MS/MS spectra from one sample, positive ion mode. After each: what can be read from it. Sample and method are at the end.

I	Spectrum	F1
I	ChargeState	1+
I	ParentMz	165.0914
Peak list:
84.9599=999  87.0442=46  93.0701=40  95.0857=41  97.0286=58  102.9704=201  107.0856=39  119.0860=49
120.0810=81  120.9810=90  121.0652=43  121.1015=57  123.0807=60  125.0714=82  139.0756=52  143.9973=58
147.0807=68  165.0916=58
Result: The ion is C10H13O2+. Much of the strong signal is not assigned to this ion. Retention 1.8 min.

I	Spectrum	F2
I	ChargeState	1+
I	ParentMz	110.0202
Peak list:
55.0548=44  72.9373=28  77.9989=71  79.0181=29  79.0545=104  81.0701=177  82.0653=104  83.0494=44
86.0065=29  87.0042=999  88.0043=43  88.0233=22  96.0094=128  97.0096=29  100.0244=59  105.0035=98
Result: Likely magnesium adduct ion: MgC2H4N3O+. Retention 1.7 min.

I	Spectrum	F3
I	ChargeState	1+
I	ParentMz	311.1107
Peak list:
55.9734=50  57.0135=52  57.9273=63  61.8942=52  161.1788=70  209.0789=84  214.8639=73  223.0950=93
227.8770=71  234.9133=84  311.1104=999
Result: Ion formula probably C13H20NaO7+. Another ion of the same compound would help confirm this. Retention 1.7 min.

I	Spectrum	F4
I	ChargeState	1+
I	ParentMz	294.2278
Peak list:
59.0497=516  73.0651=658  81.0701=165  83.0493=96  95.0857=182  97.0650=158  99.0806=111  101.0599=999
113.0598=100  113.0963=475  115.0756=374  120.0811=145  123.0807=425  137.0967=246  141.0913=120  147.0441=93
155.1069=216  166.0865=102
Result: Likely formula C14H28O5 ([M+NH4]+, ion C14H32NO5+). Retention 1.8 min.

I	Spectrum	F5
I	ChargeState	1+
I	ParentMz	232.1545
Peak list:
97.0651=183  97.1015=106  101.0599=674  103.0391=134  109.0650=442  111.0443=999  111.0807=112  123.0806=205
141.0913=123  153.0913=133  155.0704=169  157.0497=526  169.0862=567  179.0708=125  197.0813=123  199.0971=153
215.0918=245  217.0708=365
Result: Mass differences fit C3H9NO2 to 141.0913. Likely formula C11H18O4 ([M+NH4]+, ion C11H22NO4+). Retention 1.7 min.

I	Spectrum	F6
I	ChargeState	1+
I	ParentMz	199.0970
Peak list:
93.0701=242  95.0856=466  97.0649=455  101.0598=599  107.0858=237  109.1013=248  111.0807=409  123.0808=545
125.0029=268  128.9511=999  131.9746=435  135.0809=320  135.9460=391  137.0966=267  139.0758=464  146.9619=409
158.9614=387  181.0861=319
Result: Mass differences fit H2O to 181.0861, C2H4O2 to 139.0758, CH2O2 + H2O to 135.0809. Likely formula C10H14O4 ([M+H]+, ion C10H15O4+). A better scan would help confirm this. Retention 1.7 min.
Ranked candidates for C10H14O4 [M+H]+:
- CC1(C)OOC2(O)C1=CCC1(C)OC12 (6%)
- CC1C2OC3(C)CC(=O)C1CC3(O)O2 (5%)
- 4,4,7a-trimethyl-4a,5-dihydro-3H-furo[3,4-b]pyran-2,7-dione, CC1(C)CC(=O)OC2(C)C(=O)OCC12 (3%)
- other (86%)

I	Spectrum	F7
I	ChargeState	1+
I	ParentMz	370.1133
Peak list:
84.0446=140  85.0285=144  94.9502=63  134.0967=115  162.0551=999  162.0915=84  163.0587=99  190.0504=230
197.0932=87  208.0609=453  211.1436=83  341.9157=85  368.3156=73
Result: Mass differences fit C6H10O5 to 208.0609, C6H12O6 to 190.0504. Likely formula C16H19NO9 ([M+H]+, ion C16H20NO9+). A better scan would help confirm this. Retention 1.6 min.
Ranked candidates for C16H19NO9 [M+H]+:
- 7-hydroxy-2-oxindole-3-acetic acid beta-glucoside, O=C(O)CC1C(=O)Nc2c(OC3OC(CO)C(O)C(O)C3O)cccc21 (13%)
- other (87%)

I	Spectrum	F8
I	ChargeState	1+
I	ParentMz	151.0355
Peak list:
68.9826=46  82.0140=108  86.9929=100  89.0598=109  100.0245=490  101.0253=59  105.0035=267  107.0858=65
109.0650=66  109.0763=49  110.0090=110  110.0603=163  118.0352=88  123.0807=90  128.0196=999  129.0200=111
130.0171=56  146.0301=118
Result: Likely magnesium adduct ion: MgC5H7N2O2+. Retention 1.7 min.

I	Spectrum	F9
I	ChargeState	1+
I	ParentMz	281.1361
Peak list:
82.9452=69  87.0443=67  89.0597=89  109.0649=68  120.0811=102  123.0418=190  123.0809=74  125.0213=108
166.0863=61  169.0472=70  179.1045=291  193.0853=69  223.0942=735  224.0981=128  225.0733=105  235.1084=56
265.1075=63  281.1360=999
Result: Mass differences fit C4H8 to 225.0733. Small ions: 120.0811 C8H10N+, 109.0649 C7H9O+, 89.0597 C4H9O2+, 87.0443 C4H7O2+. No confident formula. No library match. Retention 1.8 min.

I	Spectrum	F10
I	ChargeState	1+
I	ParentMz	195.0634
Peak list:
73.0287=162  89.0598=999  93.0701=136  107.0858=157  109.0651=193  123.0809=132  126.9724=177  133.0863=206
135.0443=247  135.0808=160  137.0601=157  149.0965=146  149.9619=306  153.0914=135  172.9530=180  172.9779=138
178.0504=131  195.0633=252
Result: Ion formula probably C8H12NaO4+. This spectrum alone may not be enough to confirm it. Retention 1.7 min.

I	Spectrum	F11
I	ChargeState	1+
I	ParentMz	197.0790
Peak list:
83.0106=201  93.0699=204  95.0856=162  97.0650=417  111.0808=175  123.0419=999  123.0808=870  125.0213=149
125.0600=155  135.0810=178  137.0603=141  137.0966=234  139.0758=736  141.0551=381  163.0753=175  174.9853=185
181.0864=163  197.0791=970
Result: Ion formula probably C8H14NaO4+. Another ion of the same compound would help confirm this. Retention 1.9 min.

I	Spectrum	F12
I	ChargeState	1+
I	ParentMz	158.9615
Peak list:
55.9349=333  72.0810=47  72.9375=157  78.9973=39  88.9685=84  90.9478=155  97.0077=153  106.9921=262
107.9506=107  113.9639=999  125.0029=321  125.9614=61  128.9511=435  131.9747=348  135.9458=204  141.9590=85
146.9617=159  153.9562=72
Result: Reads as inorganic or metal-containing ion. Retention 1.7 min.

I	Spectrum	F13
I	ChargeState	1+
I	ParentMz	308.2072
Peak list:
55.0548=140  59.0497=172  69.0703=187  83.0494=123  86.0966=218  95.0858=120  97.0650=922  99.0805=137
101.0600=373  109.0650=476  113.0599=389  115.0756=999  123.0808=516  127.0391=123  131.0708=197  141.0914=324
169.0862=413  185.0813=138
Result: Ion formula probably C14H30NO6+. Retention 1.9 min.

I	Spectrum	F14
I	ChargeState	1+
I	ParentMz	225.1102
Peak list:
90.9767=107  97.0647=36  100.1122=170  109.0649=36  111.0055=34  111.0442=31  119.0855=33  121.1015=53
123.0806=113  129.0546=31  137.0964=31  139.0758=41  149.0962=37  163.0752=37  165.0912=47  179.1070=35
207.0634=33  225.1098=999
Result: Likely formula C10H18O4 ([M+Na]+, ion C10H18NaO4+). Another ion of the same compound would help confirm this. Retention 1.6 min.

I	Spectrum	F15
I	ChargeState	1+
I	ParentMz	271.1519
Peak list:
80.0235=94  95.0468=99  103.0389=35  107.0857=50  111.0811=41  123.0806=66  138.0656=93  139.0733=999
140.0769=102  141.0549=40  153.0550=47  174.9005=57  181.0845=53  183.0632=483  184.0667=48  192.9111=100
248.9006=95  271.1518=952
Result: Small ions: 107.0857 C8H11+. Tentative formulas, best first: C12H24NaO5+ 0.08. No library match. Retention 1.8 min.

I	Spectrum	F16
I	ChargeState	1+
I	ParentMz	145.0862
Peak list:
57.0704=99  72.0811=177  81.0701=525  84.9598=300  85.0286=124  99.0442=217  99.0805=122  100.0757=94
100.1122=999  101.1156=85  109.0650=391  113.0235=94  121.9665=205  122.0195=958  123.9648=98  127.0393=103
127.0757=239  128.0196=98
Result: Mass differences fit H2O to 127.0757, 2 H2O to 109.0650, C2H6O to 99.0442, CH2O2 + H2O to 81.0701. Likely formula C7H12O3 ([M+H]+, ion C7H13O3+). Much of the strong signal is not assigned to this ion. Retention 1.6 min.

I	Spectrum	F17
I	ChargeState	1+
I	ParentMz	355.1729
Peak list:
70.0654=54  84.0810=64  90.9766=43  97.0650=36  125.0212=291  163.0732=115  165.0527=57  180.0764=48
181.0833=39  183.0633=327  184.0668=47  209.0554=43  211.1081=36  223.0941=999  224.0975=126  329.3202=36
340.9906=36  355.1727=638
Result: Ion formula probably C16H28NaO7+. Retention 1.9 min.

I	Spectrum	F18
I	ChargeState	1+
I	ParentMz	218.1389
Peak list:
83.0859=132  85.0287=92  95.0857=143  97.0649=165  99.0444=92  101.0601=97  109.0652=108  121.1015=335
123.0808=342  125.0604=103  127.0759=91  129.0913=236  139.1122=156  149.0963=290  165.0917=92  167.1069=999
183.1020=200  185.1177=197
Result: Mass differences fit H2O + NH3 to 183.1020. The ion is C10H20NO4+. Retention 1.7 min.

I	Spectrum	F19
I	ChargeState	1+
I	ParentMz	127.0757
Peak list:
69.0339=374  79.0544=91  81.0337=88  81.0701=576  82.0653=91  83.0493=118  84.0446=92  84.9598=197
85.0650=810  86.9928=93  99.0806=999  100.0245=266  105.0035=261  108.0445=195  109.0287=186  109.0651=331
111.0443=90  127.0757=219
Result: Mass differences fit H2O to 109.0651, CO to 99.0806, C2H2O to 85.0650, CH2O2 to 81.0701. Likely formula C7H10O2 ([M+H]+, ion C7H11O2+). Retention 1.7 min.
Ranked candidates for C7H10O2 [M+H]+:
- 2-methyl-5-oxohex-2-enal, CC(=O)CC=C(C)C=O (9%)
- 6-oxohept-3-enal, CC(=O)CC=CCC=O (3%)
- other (88%)

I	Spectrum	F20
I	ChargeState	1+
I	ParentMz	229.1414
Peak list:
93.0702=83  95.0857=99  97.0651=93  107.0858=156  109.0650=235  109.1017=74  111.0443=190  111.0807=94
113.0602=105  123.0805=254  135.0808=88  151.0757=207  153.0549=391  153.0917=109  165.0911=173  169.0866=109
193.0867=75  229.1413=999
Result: Small ions: 169.0866 C9H13O3+, 153.0917 C9H13O2+. No confident formula. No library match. Retention 1.8 min.

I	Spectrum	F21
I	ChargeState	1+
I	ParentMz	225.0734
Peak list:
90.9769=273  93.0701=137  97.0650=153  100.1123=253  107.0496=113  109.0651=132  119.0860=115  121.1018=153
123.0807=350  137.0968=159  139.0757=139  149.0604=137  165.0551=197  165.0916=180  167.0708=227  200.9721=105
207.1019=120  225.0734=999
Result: Ion formula probably C9H14NaO5+. Retention 1.8 min.

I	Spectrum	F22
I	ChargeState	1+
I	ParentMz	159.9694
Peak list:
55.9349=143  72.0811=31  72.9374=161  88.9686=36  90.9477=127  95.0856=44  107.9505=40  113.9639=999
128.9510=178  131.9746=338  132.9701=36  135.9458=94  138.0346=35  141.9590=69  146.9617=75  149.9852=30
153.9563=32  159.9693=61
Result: Reads as inorganic or metal-containing ion. Retention 1.9 min.

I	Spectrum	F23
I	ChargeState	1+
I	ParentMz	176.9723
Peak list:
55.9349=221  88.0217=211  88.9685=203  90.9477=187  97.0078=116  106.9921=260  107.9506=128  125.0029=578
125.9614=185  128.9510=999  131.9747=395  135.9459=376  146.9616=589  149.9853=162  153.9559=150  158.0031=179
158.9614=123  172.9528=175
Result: Reads as inorganic or metal-containing ion. Retention 1.7 min.

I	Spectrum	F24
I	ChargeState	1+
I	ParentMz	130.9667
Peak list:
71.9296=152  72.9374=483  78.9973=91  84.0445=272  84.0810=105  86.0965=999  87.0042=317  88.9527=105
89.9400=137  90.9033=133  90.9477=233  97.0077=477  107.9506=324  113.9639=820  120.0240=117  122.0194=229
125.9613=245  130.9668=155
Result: Likely iron adduct ion: FeC2H5NO2+. Retention 1.7 min.

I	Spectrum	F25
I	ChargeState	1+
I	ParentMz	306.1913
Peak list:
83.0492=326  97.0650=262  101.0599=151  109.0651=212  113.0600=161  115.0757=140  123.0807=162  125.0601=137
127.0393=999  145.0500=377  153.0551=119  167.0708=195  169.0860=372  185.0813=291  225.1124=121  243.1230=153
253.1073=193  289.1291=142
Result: Likely formula C14H24O6 ([M+NH4]+, ion C14H28NO6+). Retention 1.8 min.

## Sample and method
Organism: Mus musculus
Mass spectrometer: Q Exactive
Preparation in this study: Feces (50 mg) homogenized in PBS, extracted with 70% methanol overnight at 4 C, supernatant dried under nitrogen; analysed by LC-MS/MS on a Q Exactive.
This injection: treatment: mono-colonized with Bacteroides fragilis; material: feces
Dataset: Mono-Colonized GF Reporter Mice
